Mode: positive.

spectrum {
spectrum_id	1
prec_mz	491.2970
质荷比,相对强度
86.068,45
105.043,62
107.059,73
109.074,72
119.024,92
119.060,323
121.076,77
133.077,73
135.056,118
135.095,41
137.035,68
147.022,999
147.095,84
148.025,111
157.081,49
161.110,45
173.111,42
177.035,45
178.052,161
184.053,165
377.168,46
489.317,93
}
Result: Small ions: 121.076 C7H9N2+, 119.060 C7H7N2+. No confident formula. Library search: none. Eluted at 4.5 min.

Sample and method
Organism or sample type: Cortinarius flexipes
Mass spectrometer: impact HD
Study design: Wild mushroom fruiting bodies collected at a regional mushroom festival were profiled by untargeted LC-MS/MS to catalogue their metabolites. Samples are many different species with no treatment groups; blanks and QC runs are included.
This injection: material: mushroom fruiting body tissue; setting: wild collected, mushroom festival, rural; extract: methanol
Dataset: Mount Pisgah Mushrooms 2019 Samples
Repository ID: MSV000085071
